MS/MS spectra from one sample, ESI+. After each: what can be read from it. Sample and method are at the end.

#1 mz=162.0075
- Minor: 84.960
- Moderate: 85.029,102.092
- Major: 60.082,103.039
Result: Low-mass fragments fit 85.029 C4H5O2+. Commonly read as 85.029 (the acylcarnitine marker), though other structures fit. Retention 1.0 min.

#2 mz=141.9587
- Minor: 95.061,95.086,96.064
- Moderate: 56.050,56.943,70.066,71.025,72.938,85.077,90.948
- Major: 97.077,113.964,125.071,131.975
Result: Likely iron adduct ion: FeC3H4NO2+. A better scan would help confirm this. (p = 0.93). Retention 1.0 min.

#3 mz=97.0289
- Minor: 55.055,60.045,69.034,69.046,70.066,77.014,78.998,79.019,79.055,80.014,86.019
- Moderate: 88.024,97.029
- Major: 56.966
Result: Best ion formula, uncertain: C5H5O2+. The call may need more than this one scan. Much of the strong signal is not assigned to this ion. Retention 1.0 min.

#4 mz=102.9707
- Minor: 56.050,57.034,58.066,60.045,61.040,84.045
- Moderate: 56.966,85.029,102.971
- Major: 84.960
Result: Losses from the precursor: H2O to 84.960, CH2O2 to 56.966. Retention 1.0 min.

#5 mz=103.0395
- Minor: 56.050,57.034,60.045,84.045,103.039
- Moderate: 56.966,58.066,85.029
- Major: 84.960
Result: C4H7O3+; most likely C4H6O3 as [M+H]+. No structure assigned. Much of the strong signal is not assigned to this ion. Retention 1.0 min.

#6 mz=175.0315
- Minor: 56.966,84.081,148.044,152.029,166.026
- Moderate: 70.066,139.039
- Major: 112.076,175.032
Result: Unknown. Retention 1.0 min.

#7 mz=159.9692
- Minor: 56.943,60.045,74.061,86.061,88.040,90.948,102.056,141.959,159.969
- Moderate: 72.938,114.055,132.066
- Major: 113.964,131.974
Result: Likely inorganic or metal-containing ion. (p = 0.80). Retention 1.0 min.

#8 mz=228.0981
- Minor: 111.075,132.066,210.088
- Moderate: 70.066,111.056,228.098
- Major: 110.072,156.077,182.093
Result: Likely 2-(1-carboxyethylamino)-3-(1H-imidazol-5-yl)propanoic acid, CC(NC(Cc1cnc[nH]1)C(=O)O)C(=O)O or a close isomer (C9H13N3O4, [M+H]+). Likely class: Carboxylic acids and derivatives. (p = 0.79). Retention 1.1 min.
Peak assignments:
m/z 228.098 C9H14N3O4+ precursor
m/z 210.088 C9H12N3O3+
m/z 182.093 C8H12N3O2+
m/z 156.077 C6H10N3O2+
m/z 132.066 C5H10NO3+
m/z 111.056 C5H7N2O+
m/z 110.072 C5H8N3+
m/z 70.066 C4H8N+

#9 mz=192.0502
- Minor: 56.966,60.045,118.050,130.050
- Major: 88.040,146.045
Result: [M+H]+ of C6H9NO6, probably Nitrilotriacetic acid, O=C(O)CN(CC(=O)O)CC(=O)O. Likely class: Carboxylic acids and derivatives. (p = 0.87). Retention 1.1 min.
Peak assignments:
m/z 146.045 C5H8NO4+
m/z 130.050 C5H8NO3+
m/z 118.050 C4H8NO3+
m/z 88.040 C3H6NO2+
m/z 60.045 C2H6NO+
Ranked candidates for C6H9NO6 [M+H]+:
Nitrilotriacetic acid, O=C(O)CN(CC(=O)O)CC(=O)O: 0.87
other: 0.13

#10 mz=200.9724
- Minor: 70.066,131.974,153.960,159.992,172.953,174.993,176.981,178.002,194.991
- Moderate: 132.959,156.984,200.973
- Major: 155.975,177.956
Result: Likely inorganic or metal-containing ion. (p = 0.80). Retention 1.1 min.

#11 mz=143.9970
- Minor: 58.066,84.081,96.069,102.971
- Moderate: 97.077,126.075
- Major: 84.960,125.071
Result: Likely inorganic or metal-containing ion. A better scan would help confirm this. (p = 0.70). Retention 1.1 min.

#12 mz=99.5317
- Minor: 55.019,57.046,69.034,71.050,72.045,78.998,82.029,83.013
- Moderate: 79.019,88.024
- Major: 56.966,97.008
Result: Unknown. Retention 1.1 min.

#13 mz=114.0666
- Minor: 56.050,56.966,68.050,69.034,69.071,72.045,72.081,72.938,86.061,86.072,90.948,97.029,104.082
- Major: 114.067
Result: C4H8N3O+; most likely C4H7N3O as [M+H]+. No structure assigned. Retention 1.1 min.

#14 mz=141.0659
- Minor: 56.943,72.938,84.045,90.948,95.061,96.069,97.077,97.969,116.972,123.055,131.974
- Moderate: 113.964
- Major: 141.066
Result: Best ion formula, uncertain: C6H9N2O2+. Retention 1.1 min.

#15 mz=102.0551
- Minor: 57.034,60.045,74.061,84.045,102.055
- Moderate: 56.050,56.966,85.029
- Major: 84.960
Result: C4H8NO2+; most likely C4H7NO2 as [M+H]+. No structure assigned. Much of the strong signal is not assigned to this ion. Retention 1.1 min.

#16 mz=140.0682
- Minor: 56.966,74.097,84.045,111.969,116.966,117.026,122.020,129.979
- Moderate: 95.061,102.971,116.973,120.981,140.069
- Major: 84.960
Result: Low-mass fragments fit 95.061 C5H7N2+, 84.045 C4H6NO+. Retention 1.1 min.

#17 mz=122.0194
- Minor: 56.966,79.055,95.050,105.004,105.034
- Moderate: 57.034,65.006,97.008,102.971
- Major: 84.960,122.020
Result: No confident match or formula. Retention 1.1 min.

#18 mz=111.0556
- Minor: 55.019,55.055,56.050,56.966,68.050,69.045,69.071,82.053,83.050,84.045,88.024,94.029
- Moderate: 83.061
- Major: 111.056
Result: Tentatively Imidazole-4-acetaldehyde, O=CCc1c[nH]cn1 (C5H6N2O, [M+H]+). (p = 0.64). Retention 1.1 min.
Peak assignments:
m/z 111.056 C5H7N2O+ precursor
m/z 94.029 C5H4NO+
m/z 84.045 C4H6NO+
m/z 83.061 C4H7N2+
m/z 69.045 C3H5N2+
m/z 68.050 C4H6N+
m/z 56.050 C3H6N+
m/z 55.055 C4H7+
m/z 55.019 C3H3O+
Ranked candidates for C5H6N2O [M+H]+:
Imidazole-4-acetaldehyde, O=CCc1c[nH]cn1: 0.64
1,2-dihydropyrazine-2-carbaldehyde, O=CC1C=NC=CN1: 0.04
other: 0.32

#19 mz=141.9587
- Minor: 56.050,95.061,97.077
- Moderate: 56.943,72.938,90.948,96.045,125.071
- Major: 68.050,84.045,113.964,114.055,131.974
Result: Likely iron adduct ion: FeC3H4NO2+. (p = 0.95). Retention 1.1 min.

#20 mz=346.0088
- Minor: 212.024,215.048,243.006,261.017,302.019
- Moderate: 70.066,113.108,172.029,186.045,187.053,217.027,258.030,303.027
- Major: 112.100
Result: Low-mass fragments fit 113.108 C6H13N2+, 70.066 C4H8N+. Commonly read as 70.066 (proline immonium), though other structures fit. Retention 1.2 min.

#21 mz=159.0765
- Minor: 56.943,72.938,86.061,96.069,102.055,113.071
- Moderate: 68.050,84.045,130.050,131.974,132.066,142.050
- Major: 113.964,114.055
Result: The ion is C6H11N2O3+. (p = 0.97). Retention 1.2 min.
Peak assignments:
m/z 142.050 C6H8NO3+
m/z 132.066 C5H10NO3+
m/z 130.050 C5H8NO3+
m/z 114.055 C5H8NO2+
m/z 113.071 C5H9N2O+
m/z 102.055 C4H8NO2+
m/z 86.061 C4H8NO+
m/z 84.045 C4H6NO+
m/z 68.050 C4H6N+

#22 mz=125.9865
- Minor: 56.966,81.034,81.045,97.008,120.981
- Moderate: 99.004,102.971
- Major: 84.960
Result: Likely inorganic or metal-containing ion. (p = 0.80). Retention 1.2 min.

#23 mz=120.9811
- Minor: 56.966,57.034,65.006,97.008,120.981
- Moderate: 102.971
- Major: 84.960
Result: Likely inorganic or metal-containing ion. (p = 0.80). Retention 1.2 min.

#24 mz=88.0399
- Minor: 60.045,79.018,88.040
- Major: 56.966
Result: Best ion formula, uncertain: C3H6NO2+. Much of the strong signal is not assigned to this ion. Retention 1.2 min.

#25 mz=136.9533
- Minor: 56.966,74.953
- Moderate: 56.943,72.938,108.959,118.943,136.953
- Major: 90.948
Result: Likely inorganic or metal-containing ion. (p = 0.80). Retention 1.2 min.

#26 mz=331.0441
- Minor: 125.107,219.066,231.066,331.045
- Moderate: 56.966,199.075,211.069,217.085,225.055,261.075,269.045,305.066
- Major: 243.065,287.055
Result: Losses from the precursor: CO2 to 287.055. Low-mass fragments fit 125.107 C7H13N2+. Formula candidates: C10H12N4O7P+ 0.32. Retention 1.2 min.

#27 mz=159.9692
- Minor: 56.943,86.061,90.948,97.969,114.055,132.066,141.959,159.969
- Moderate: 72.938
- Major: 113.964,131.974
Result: Likely inorganic or metal-containing ion. (p = 0.80). Retention 1.2 min.

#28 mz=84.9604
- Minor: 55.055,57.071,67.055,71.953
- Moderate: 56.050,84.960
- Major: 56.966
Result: Losses from the precursor: CO to 56.966. Retention 1.2 min.

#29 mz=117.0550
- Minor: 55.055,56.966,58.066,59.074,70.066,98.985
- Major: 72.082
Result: Best ion formula, uncertain: C5H9O3+. This ion alone may not settle the call. Much of the strong signal is not assigned to this ion. Retention 1.2 min.

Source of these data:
Species: Equus caballus
Health: equine metabolic syndrome
Method: dd-MS2 acquisition
Material: blood plasma
Title: Metabolomics Workbench ST000244 - GNPS - Metabolomic Diagnosis in Horse
Accession: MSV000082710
